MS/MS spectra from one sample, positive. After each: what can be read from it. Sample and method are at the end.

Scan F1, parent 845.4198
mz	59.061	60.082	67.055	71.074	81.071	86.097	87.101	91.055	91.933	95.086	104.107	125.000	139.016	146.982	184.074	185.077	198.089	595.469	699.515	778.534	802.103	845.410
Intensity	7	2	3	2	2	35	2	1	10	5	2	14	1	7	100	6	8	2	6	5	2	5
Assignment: Small ions: 95.086 C7H11+, 86.097 C5H12N+, 59.061 C2H7N2+. tR 11.8 min.

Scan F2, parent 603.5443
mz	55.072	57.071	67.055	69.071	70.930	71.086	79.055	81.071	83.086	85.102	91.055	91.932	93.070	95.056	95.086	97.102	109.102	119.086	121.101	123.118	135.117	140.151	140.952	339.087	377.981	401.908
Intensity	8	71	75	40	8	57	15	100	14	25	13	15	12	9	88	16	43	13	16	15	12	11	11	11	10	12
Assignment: Small ions: 135.117 C10H15+, 123.118 C9H15+, 121.101 C9H13+, 119.086 C9H11+, 109.102 C8H13+, 97.102 C7H13+, 95.086 C7H11+, 93.070 C7H9+, 91.055 C7H7+, 85.102 C6H13+, 83.086 C6H11+, 81.071 C6H9+, 79.055 C6H7+, 71.086 C5H11+, 69.071 C5H9+, 67.055 C5H7+, 57.071 C4H9+. Tentative formulas, best first: C36H76O4P+ 0.20. tR 12.5 min.

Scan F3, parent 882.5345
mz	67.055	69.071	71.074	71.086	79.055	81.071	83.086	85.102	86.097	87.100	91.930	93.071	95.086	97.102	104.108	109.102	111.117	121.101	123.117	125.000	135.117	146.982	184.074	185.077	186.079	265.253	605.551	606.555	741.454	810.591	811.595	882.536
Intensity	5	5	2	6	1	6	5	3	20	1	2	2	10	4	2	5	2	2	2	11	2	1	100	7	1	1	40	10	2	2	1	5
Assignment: Small ions: 95.086 C7H11+, 86.097 C5H12N+, 83.086 C6H11+, 81.071 C6H9+, 71.086 C5H11+, 69.071 C5H9+. tR 12.7 min.

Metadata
Species: Homo sapiens
MS platform: Q-Exactive
Preparation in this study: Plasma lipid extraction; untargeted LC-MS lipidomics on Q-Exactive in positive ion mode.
Method: positive mode LC-MS, Q-Exactive
Clinical group: early-stage lung cancer
Material: plasma
Dataset: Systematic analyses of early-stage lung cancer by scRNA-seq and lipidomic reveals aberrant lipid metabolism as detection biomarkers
